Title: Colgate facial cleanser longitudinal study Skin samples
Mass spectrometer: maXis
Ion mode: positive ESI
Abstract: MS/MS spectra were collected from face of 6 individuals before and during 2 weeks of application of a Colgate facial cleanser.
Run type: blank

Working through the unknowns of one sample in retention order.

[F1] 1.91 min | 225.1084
{"mz_values": [111.112, 115.038, 183.097, 191.067, 195.102, 196.100, 204.975, 207.098, 219.025, 225.110], "intensity_values": [0.039, 0.043, 0.037, 0.041, 0.044, 0.033, 0.032, 0.123, 0.037, 1.000], "ann": ["", "C5H7O3+ loss of C5H11NaO", "C8H16NaO3+ loss of C2H2O", "", "", "", "", "C10H16NaO3+ loss of H2O", "", "C10H18NaO4+ precursor"]}
Interpretation: Tentative composition C10H18NaO4+. A better scan would help confirm this.

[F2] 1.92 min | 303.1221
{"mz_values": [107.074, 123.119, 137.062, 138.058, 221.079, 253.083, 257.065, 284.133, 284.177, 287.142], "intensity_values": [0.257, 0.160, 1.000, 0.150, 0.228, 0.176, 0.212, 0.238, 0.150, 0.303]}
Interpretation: Tentative composition C17H19O5+. A better scan would help confirm this. Much of the strong signal is not assigned to this ion.

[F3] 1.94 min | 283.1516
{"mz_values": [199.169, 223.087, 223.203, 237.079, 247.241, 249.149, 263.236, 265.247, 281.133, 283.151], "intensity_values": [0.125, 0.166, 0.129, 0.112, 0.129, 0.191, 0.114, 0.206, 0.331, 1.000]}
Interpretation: Tentative composition C15H23O5+. A better scan would help confirm this.

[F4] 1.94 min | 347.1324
{"mz_values": [153.052, 154.053, 165.054, 185.082, 186.088, 211.075, 235.058, 240.985, 303.093, 319.110], "intensity_values": [0.279, 0.126, 0.107, 1.000, 0.174, 0.212, 0.122, 0.107, 0.135, 0.122], "ann": ["", "", "C9H9O3+ loss of C6H14O6", "C9H13O4+ loss of C6H10O5", "", "C14H11O2+ loss of CH12O7", "", "", "", ""]}
Interpretation: Ion C15H23O9+, likely [M+H]+ of C15H22O9; structure open.

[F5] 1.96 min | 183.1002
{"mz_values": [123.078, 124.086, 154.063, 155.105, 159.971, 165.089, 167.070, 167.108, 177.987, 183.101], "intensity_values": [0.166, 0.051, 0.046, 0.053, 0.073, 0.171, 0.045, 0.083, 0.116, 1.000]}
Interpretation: Ion formula C10H15O3+; adduct and structure open. A better scan would help confirm this.

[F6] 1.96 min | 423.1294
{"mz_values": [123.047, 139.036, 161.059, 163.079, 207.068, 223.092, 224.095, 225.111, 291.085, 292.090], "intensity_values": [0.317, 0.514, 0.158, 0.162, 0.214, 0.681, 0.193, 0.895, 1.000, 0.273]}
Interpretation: Ion formula C20H23O10+; adduct and structure open. A better scan would help confirm this. Much of the strong signal is not assigned to this ion.

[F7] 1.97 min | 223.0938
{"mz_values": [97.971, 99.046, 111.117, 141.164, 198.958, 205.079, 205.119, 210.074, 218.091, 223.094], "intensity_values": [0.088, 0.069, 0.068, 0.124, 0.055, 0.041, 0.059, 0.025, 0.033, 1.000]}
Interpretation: Tentative composition C10H16NaO4+. A better scan would help confirm this.

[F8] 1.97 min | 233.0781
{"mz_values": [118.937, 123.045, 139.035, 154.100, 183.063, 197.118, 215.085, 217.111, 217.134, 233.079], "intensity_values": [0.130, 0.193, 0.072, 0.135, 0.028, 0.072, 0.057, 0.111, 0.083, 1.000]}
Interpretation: Tentative composition C11H14NaO4+. A better scan would help confirm this.

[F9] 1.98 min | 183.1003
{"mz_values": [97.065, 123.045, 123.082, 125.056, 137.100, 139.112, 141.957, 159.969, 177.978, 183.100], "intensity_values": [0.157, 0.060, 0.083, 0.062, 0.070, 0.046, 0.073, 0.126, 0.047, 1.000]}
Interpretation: Tentative composition C10H15O3+.

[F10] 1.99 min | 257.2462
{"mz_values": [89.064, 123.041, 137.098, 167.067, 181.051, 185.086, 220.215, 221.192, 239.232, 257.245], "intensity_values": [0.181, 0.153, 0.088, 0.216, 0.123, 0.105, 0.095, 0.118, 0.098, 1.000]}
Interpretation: Tentative composition C16H33O2+. A better scan would help confirm this.

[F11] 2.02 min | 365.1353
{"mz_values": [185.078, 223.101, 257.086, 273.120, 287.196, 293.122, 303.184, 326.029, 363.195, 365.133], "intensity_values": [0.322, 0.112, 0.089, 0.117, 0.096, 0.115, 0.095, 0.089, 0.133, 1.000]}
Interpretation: Tentative composition C20H22NaO5+. Another ion of the same compound would help confirm this.

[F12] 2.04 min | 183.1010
{"mz_values": [97.966, 107.084, 125.059, 151.033, 159.967, 164.982, 165.091, 165.126, 166.091, 183.100], "intensity_values": [0.101, 0.067, 0.118, 0.060, 0.071, 0.069, 0.434, 0.077, 0.081, 1.000], "ann": ["", "C8H11+ loss of C2H4O3", "C7H9O2+ loss of C3H6O", "", "", "", "C10H13O2+ loss of H2O", "", "", "C10H15O3+ precursor"]}
Interpretation: Ion C10H15O3+, likely [M+H]+ of C10H14O3; structure open.
Structure candidates for C10H14O3 [M+H]+, most likely first: 0.04 8,9-dimethyl-4,10-dioxatricyclo[5.2.1.02,6]decan-3-one, CC1C(C)C2OC1C1COC(=O)C12; 0.04 CC1=COC(O)C2C(CO)=CCC12; 0.04 4a,5,6,7,8,8a-hexahydro-1H-isochromene-4-carboxylic acid, O=C(O)C1=COCC2CCCCC12; 0.88 none of these

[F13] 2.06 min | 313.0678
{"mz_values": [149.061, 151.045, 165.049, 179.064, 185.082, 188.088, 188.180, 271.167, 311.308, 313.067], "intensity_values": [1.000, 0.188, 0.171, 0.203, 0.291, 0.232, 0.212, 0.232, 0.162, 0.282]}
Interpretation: Ion formula C15H14NaO6+; adduct and structure open. Another ion of the same compound would help confirm this. Much of the strong signal is not assigned to this ion.

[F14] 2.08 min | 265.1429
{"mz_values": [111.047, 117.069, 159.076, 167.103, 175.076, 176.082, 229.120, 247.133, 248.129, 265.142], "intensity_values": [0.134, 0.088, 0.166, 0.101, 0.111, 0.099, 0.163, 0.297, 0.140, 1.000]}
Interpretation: Ion formula C15H21O4+; adduct and structure open.

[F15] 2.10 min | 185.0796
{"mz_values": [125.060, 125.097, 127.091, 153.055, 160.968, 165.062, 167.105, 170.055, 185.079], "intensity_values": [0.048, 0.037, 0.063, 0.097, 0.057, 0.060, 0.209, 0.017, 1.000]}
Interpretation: Fragments with one fitting formula: 170.055 C6H8N3O3+.

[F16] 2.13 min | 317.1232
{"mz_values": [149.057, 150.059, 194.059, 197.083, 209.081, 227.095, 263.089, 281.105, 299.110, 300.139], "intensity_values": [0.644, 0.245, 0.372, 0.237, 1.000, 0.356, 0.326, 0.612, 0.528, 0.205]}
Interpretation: Tentative composition C14H21O8+. A better scan would help confirm this. Much of the strong signal is not assigned to this ion.

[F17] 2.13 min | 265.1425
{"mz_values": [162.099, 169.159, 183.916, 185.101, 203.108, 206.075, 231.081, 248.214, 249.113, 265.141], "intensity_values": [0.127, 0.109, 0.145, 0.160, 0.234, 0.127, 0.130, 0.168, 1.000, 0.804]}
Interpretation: Tentative composition C15H21O4+. A better scan would help confirm this.

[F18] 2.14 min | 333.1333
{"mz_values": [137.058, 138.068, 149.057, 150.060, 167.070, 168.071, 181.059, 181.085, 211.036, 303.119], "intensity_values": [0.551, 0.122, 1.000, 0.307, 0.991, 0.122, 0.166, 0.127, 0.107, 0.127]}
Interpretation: Tentative composition C18H21O6+. Much of the strong signal is not assigned to this ion.

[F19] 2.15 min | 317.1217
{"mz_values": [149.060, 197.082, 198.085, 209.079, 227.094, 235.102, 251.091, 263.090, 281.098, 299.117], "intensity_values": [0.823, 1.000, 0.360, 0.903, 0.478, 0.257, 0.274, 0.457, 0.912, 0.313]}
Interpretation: Tentative composition C14H21O8+. A better scan would help confirm this.

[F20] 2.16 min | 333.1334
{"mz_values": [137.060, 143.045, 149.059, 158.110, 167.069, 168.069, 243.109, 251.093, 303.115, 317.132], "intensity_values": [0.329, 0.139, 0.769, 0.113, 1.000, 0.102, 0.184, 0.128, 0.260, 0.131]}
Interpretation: Tentative composition C18H21O6+. Much of the strong signal is not assigned to this ion.

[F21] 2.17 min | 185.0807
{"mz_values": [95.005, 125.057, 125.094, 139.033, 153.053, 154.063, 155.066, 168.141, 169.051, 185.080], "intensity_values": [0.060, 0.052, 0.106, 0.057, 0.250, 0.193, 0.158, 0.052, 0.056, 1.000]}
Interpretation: Ion formula C9H13O4+; adduct and structure open.

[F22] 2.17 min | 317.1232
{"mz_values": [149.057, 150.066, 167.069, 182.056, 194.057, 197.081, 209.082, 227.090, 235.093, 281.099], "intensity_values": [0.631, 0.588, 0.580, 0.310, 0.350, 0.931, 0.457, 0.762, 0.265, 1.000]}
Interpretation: Tentative composition C14H21O8+. A better scan would help confirm this. Much of the strong signal is not assigned to this ion.

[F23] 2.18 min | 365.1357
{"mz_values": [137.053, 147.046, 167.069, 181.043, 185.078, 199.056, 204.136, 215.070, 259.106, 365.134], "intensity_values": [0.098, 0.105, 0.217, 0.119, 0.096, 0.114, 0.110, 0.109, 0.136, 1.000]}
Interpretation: Tentative composition C20H22NaO5+. Another ion of the same compound would help confirm this.

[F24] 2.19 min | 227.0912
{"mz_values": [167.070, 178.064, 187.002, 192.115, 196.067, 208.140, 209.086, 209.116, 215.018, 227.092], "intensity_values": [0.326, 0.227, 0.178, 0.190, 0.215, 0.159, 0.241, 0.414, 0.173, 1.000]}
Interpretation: Ion formula C11H15O5+; adduct and structure open. A better scan would help confirm this. Much of the strong signal is not assigned to this ion.

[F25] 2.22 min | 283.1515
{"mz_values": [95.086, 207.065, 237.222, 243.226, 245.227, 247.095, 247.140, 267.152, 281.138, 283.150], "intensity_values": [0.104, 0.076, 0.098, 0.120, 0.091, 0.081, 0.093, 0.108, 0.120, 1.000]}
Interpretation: Fragments with one fitting formula: 95.086 C7H11+.

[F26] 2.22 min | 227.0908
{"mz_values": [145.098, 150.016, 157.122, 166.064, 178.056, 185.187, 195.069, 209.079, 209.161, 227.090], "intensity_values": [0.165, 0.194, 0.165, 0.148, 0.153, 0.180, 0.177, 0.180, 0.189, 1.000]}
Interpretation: Ion formula C11H15O5+; adduct and structure open. A better scan would help confirm this. Much of the strong signal is not assigned to this ion.

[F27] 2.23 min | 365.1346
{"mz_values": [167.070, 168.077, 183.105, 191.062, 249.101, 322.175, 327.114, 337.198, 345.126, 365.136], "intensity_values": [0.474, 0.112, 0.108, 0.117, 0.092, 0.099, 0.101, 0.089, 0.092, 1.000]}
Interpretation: Tentative composition C20H22NaO5+. Another ion of the same compound would help confirm this.

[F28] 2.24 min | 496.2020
{"mz_values": [185.080, 227.090, 251.100, 251.123, 267.113, 269.138, 281.102, 312.123, 317.136, 347.139], "intensity_values": [1.000, 0.257, 0.117, 0.189, 0.101, 0.094, 0.135, 0.120, 0.145, 0.094], "ann": ["C9H13O4+", "C11H15O5+", "", "", "", "C14H21O5+", "", "", "C18H21O5+ loss of C2H13NO8", ""]}
Interpretation: Tentative composition C20H34NO13+.

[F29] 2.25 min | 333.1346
{"mz_values": [137.059, 138.063, 149.058, 150.057, 163.037, 167.069, 168.077, 183.058, 190.095, 244.112], "intensity_values": [0.377, 0.206, 0.249, 0.076, 0.128, 1.000, 0.102, 0.093, 0.065, 0.056], "ann": ["C8H9O2+ loss of C10H12O4", "", "", "", "", "C9H11O3+ loss of C9H10O3", "", "", "", ""]}
Interpretation: Ion formula C18H21O6+; adduct and structure open. A better scan would help confirm this.

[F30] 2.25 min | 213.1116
{"mz_values": [125.986, 163.076, 167.070, 168.075, 176.116, 181.084, 195.107, 195.167, 196.106, 213.115], "intensity_values": [0.059, 0.253, 1.000, 0.101, 0.064, 0.100, 0.134, 0.074, 0.122, 0.211], "ann": ["", "C10H11O2+ loss of CH6O2", "C9H11O3+ loss of C2H6O", "", "", "", "", "", "", ""]}
Interpretation: Tentatively 4-(3-hydroxypropyl)-2,6-dimethoxyphenol, COc1cc(CCCO)cc(OC)c1O (C11H16O4, [M+H]+).
Structure candidates for C11H16O4 [M+H]+, most likely first: 0.55 4-(3-hydroxypropyl)-2,6-dimethoxyphenol, COc1cc(CCCO)cc(OC)c1O; 0.45 none of these
